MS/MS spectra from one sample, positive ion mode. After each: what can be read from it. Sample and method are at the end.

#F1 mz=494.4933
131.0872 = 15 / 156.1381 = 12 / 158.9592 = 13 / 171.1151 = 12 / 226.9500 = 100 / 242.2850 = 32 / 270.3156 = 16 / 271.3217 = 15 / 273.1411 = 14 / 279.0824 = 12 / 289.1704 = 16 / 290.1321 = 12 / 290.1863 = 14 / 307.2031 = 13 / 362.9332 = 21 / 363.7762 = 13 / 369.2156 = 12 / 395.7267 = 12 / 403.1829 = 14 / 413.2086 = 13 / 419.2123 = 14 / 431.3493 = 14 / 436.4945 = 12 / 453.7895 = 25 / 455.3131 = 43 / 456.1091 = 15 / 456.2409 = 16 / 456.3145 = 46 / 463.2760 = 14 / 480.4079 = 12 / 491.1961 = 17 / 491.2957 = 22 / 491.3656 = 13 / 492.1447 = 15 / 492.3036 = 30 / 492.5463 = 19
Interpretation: Best ion formula, uncertain: C32H64NO2+. The call may need more than this one scan. It comes off at 11.3 min.

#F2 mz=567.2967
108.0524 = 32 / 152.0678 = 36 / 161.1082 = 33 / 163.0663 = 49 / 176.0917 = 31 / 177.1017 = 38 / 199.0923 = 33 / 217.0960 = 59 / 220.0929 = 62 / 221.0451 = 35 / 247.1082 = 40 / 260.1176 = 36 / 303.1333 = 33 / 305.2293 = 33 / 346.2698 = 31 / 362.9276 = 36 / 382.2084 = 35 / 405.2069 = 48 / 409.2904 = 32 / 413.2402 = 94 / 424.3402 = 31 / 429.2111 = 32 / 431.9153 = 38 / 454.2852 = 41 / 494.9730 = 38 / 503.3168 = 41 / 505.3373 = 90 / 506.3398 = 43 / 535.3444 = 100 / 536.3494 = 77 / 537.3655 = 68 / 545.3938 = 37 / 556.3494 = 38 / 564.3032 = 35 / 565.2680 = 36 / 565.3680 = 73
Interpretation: Best ion formula, uncertain: C34H39N4O4+. This scan alone may not settle the call. It comes off at 7.3 min.

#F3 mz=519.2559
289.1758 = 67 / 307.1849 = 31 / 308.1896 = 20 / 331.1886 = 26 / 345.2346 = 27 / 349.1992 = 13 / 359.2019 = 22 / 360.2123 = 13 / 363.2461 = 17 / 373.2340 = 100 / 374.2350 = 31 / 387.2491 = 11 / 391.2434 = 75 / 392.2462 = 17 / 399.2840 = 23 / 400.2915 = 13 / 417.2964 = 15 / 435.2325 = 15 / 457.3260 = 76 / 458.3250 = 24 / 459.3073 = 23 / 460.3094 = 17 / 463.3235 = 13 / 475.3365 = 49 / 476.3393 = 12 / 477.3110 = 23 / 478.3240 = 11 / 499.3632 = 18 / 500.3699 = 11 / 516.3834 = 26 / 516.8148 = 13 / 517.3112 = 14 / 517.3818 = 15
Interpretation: Best ion formula, uncertain: C28H39O9+. This ion alone may not settle the call. It comes off at 6.8 min.

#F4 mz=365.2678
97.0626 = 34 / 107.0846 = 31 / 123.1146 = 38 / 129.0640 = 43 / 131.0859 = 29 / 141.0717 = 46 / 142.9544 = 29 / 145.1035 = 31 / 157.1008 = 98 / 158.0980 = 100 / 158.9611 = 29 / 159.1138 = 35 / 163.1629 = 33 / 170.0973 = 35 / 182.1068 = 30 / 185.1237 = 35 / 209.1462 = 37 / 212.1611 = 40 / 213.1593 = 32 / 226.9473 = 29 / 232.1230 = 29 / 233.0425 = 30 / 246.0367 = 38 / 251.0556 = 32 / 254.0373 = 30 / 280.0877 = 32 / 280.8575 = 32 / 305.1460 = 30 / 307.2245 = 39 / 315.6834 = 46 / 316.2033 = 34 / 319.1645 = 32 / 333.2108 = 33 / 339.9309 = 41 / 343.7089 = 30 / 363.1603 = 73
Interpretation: Best ion formula, uncertain: C22H37O4+. This scan alone may not settle the call. It comes off at 7.4 min.

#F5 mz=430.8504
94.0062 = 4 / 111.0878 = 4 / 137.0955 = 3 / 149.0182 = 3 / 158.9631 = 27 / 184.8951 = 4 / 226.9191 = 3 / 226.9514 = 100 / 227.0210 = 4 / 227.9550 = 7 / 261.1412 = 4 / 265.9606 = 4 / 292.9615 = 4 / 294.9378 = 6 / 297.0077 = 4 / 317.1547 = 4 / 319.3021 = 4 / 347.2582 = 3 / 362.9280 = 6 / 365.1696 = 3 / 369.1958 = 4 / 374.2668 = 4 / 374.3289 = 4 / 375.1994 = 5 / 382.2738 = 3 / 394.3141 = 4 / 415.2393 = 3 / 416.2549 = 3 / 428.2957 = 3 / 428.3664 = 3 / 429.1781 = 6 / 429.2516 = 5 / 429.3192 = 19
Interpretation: Likely inorganic or metal-containing ion. (p = 0.80). It comes off at 11.7 min.

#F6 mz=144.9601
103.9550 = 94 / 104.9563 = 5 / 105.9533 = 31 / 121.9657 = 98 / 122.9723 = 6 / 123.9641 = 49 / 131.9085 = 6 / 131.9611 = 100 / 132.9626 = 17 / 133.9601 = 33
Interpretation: Likely inorganic or metal-containing ion. (p = 0.80). It comes off at 11.5 min.

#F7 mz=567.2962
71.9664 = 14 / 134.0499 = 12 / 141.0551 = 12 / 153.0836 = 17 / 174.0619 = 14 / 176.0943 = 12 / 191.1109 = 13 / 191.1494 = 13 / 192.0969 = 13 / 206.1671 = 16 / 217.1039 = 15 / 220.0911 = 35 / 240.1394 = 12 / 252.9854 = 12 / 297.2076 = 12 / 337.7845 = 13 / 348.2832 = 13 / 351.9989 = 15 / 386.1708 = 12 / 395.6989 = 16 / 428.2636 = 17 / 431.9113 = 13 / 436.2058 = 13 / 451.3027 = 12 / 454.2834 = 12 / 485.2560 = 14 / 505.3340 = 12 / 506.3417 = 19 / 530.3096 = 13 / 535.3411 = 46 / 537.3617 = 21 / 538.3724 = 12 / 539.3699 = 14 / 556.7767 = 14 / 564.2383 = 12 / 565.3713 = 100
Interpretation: Best ion formula, uncertain: C34H39N4O4+. This scan alone may not settle the call. It comes off at 7.3 min.

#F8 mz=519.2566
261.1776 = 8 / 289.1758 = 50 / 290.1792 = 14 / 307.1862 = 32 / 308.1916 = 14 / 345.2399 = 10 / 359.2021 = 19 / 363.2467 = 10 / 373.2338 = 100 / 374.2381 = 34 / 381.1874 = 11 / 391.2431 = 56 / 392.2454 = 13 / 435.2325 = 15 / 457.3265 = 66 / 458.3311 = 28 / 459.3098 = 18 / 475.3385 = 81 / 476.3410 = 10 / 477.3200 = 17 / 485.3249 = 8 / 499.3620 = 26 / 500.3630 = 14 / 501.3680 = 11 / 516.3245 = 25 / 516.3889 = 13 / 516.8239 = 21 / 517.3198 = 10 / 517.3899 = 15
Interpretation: Best ion formula, uncertain: C28H39O9+. This ion alone may not settle the call. It comes off at 6.8 min.

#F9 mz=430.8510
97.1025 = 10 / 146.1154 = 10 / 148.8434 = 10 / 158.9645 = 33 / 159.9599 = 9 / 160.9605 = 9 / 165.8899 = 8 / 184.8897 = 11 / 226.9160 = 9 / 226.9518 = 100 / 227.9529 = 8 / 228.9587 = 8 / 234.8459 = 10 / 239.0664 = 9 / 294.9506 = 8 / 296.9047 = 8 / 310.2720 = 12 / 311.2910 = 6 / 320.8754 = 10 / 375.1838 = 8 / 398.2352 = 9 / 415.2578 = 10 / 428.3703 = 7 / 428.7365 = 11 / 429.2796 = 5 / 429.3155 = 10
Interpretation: Likely inorganic or metal-containing ion. This scan alone may not settle the call. (p = 0.74). It comes off at 10.6 min.

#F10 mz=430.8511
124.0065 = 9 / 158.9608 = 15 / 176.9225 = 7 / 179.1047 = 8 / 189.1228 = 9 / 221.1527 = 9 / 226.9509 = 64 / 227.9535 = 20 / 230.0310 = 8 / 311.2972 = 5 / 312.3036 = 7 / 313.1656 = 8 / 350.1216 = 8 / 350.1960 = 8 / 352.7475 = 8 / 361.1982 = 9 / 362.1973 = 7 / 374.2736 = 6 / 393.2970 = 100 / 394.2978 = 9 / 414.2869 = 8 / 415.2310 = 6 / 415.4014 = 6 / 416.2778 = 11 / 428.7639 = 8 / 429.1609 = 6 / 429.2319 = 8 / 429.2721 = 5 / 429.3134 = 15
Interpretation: Likely inorganic or metal-containing ion. This scan alone may not settle the call. (p = 0.75). It comes off at 10.1 min.

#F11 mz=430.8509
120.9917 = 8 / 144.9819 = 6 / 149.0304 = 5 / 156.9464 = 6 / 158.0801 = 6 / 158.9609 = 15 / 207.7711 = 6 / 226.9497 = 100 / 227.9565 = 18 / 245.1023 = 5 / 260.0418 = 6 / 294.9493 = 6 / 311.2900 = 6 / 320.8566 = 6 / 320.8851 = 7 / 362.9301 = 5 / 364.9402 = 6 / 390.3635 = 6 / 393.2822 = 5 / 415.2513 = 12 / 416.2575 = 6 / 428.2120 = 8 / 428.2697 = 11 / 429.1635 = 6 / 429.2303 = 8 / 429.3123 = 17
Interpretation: Likely inorganic or metal-containing ion. (p = 0.80). It comes off at 11.2 min.

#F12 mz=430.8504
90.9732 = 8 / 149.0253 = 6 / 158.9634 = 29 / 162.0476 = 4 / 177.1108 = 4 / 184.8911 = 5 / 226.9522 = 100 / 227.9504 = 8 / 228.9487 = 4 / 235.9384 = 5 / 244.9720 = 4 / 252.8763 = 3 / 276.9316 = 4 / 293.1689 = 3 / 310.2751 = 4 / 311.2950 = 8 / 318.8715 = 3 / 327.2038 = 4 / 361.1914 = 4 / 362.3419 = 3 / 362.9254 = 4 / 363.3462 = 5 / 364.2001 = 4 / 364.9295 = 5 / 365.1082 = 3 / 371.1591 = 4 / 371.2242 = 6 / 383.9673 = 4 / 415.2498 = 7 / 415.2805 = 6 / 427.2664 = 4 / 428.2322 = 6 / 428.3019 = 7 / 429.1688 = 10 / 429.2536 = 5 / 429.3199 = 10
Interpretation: Likely inorganic or metal-containing ion. This scan alone may not settle the call. (p = 0.72). It comes off at 10.6 min.

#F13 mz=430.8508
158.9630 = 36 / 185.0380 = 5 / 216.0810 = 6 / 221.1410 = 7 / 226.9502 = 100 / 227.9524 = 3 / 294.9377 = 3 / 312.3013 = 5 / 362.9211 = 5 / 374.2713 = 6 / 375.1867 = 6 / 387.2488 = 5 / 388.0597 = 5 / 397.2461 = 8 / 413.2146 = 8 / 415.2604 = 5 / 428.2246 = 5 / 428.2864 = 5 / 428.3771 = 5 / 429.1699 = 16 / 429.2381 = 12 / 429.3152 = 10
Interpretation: Likely inorganic or metal-containing ion. (p = 0.80). It comes off at 12.2 min.

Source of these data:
Sample origin: Cyanobacteria
Acquired on: maXis
Preparation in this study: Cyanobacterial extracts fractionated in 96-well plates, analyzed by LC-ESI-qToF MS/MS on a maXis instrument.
Method: LC-ESI-qToF MS/MS, maXis
Title: Cyanobacteria
